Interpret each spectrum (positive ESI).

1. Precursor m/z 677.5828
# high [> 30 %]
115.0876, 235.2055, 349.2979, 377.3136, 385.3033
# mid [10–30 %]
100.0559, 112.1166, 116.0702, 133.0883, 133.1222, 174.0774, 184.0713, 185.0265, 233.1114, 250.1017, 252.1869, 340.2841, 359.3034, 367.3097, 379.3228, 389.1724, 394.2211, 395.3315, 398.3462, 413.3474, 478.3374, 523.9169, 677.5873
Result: Small ions: 133.1222 C7H17O2+, 116.0702 C5H10NO2+, 115.0876 C5H11N2O+. No formula scored well. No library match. RT 6.7 min.

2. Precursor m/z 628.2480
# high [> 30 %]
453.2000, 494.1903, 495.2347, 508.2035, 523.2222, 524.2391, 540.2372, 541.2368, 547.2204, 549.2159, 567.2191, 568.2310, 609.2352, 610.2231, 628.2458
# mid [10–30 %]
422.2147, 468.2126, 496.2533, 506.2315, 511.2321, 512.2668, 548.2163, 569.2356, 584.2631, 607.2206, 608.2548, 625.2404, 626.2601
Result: Losses from the precursor: CO2 to 584.2631, C2H4O2 to 568.2310. No formula scored well. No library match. RT 6.8 min.

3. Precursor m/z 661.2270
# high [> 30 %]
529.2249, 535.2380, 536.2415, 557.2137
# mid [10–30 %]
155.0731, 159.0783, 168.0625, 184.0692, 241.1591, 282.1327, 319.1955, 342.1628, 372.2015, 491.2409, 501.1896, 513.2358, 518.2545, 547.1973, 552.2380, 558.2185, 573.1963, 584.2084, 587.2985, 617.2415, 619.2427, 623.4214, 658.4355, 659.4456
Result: Losses from the precursor: CO2 to 617.2415. Likely formula C35H34N4O8 ([M+Na]+, ion C35H34N4NaO8+). Class: Tetrapyrroles and derivatives. Another ion of the same compound would help confirm this. Estimated probability 0.89. RT 6.8 min.

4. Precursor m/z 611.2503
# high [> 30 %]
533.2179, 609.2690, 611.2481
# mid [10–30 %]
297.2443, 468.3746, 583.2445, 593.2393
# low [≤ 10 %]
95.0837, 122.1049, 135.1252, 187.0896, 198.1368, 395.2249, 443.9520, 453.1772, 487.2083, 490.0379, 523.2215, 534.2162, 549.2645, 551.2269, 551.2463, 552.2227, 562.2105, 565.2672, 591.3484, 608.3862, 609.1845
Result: Losses from the precursor: H2O to 593.2393. Tentative composition C34H35N4O7+. This scan alone may not settle the call. RT 6.8 min.

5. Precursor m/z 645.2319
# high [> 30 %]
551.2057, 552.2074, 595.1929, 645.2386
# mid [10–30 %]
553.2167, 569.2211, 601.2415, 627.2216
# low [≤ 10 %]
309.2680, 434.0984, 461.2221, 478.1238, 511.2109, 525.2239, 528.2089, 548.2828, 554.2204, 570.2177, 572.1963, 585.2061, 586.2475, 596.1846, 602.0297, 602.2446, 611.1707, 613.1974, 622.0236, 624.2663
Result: Losses from the precursor: H2O to 627.2216, CO2 to 601.2415. No formula scored well. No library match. RT 6.9 min.

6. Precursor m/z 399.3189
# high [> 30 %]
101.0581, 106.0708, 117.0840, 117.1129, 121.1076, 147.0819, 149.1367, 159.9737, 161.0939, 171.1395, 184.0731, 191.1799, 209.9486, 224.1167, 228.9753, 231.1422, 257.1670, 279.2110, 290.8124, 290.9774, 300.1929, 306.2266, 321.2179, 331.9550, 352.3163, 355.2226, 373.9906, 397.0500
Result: Small ions: 171.1395 C10H19O2+, 117.1129 C4H13N4+. No formula scored well. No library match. RT 6.9 min.

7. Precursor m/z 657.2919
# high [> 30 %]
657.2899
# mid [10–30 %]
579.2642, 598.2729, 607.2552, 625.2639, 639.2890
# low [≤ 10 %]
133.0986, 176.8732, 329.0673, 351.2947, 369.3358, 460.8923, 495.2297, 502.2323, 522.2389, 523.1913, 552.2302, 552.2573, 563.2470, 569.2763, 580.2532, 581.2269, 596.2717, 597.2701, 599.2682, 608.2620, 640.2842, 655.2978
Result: Losses from the precursor: CH4O to 625.2639, C2H4O2 to 597.2701. No formula scored well. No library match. RT 7.0 min.

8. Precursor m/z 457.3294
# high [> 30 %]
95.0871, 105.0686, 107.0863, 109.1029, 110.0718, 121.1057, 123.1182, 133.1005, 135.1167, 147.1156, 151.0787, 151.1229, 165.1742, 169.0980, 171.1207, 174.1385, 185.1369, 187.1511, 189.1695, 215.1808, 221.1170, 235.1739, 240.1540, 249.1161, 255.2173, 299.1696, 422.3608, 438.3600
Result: Tentative composition C29H45O4+. RT 7.1 min.

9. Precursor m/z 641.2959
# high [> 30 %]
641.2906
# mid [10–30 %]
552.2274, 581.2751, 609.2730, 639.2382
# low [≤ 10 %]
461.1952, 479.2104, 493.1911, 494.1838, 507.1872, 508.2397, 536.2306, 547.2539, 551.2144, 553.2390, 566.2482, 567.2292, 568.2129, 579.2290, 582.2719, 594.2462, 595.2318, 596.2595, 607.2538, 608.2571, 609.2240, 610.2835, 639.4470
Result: Losses from the precursor: CH4O to 609.2730, C2H4O2 to 581.2751. No formula scored well. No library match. RT 7.2 min.

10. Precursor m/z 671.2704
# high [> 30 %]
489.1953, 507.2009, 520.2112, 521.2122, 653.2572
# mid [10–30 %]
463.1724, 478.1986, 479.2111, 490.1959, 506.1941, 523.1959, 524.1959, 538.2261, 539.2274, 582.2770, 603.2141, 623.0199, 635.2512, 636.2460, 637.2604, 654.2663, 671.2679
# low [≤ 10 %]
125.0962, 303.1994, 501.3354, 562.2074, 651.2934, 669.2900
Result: Losses from the precursor: 2 H2O to 635.2512, C5H8O4 to 539.2274. Tentative composition C36H39N4O9+. Estimated probability 0.72. RT 7.2 min.

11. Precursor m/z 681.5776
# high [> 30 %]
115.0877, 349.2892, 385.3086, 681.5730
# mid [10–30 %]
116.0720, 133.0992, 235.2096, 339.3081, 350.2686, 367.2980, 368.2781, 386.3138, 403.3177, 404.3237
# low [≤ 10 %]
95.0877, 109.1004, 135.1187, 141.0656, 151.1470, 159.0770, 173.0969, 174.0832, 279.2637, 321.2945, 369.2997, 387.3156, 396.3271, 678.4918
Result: Likely formula C40H76N2O6 ([M+H]+, ion C40H77N2O6+). This scan alone may not settle the call. Estimated probability 0.74. RT 7.4 min.
Structure candidates for C40H76N2O6 [M+H]+, most likely first: 28% CCCCCCCCCCCCCC(CC(=O)NC(CCCN)C(=O)O)OC(=O)C(O)CCCCCCCCC1CC1CCCCCC; 17% CCCCCCCCCCCCCC(CC(=O)NC(CCCN)C(=O)O)OC(=O)CC(O)CCCCCCCC1CC1CCCCCC; 55% something else

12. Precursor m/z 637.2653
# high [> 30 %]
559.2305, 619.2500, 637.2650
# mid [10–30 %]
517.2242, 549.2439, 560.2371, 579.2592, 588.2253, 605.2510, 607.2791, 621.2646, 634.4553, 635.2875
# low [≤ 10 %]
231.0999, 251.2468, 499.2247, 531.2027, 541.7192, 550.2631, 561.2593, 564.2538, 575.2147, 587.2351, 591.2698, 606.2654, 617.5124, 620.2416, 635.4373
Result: Tentative composition C36H37N4O7+. Class: Tetrapyrroles and derivatives. Estimated probability 0.69. RT 7.4 min.

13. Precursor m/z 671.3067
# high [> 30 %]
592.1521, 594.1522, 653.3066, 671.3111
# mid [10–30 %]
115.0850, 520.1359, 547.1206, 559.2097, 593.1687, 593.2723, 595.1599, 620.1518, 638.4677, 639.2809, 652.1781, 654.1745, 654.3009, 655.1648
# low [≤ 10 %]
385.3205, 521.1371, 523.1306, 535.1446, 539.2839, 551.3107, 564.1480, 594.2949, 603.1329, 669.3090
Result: Losses from the precursor: CH4O to 639.2809. No formula scored well. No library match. RT 7.6 min.

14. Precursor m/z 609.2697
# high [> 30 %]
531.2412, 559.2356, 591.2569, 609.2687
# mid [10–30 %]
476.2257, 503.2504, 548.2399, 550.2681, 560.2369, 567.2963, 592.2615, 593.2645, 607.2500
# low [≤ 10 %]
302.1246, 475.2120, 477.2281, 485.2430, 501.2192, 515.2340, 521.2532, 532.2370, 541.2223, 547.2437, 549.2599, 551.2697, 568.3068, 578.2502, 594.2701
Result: Tentative composition C35H37N4O6+. Class: Tetrapyrroles and derivatives. Estimated probability 0.61. RT 7.6 min.

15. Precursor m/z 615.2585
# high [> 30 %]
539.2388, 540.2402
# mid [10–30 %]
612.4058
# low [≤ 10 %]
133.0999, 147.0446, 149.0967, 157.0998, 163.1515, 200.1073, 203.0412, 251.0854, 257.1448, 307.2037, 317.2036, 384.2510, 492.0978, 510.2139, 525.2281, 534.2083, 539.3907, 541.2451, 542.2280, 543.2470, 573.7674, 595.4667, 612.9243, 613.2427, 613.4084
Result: Tentative composition C34H40NaO9+. Estimated probability 0.66. RT 7.6 min.
Structure candidates for C34H40O9 [M+Na]+, most likely first: 17% COc1cc(CC2CC#CC3CCCC34CCC(C4)Oc3cc(cc(O)c3O)C3CC(OC(=O)CO)CC2O3)ccc1O (in silico); 83% something else

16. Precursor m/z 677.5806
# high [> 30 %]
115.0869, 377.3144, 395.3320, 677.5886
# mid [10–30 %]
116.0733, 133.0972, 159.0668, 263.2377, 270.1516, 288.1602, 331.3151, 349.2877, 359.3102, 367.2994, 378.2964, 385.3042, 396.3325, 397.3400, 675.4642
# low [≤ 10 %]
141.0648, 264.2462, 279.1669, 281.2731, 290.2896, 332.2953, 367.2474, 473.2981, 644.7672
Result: Small ions: 115.0869 C5H11N2O+. No formula scored well. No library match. RT 7.7 min.

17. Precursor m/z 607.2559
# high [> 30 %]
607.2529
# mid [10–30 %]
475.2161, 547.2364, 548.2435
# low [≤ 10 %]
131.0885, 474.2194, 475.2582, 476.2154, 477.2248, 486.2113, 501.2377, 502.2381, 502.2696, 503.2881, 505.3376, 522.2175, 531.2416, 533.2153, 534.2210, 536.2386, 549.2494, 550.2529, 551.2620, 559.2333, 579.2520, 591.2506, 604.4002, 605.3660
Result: Losses from the precursor: C2H4O2 to 547.2364, C5H8O4 to 475.2161. No formula scored well. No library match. RT 7.7 min.

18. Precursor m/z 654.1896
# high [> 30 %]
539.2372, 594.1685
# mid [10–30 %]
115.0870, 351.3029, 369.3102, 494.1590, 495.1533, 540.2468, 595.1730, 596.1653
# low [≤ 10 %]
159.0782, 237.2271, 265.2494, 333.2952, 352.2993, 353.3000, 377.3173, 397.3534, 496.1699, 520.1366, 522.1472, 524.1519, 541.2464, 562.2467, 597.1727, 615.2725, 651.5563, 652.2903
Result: Losses from the precursor: C2H4O2 to 594.1685. Small ions: 115.0870 C5H11N2O+. No formula scored well. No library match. RT 7.8 min.

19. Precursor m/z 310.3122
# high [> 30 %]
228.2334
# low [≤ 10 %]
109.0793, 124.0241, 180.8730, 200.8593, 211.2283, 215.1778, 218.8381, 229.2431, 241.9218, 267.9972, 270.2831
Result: Likely formula C20H39NO ([M+H]+, ion C20H40NO+). This scan alone may not settle the call. Estimated probability 0.82. RT 7.8 min.
Structure candidates for C20H39NO [M+H]+, most likely first: 38% N-cyclohexyltetradecanamide, CCCCCCCCCCCCCC(=O)NC1CCCCC1; 62% something else

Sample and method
Organism: Trachymyrmex septentrionalis fungus garden (with Leucoagaricus fungus)
MS platform: maXis
Setting: North Carolina (colony collection site)
Material: fungus garden
Latitude and longitude as deposited: 35.86 N, 78.76 W
Health: healthy
Method: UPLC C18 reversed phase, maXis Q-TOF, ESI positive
Extract: dichloromethane-methanol 2:1
Study: Fungus-growing T. septentrionalis Gardens Extracts LC-MS/MS
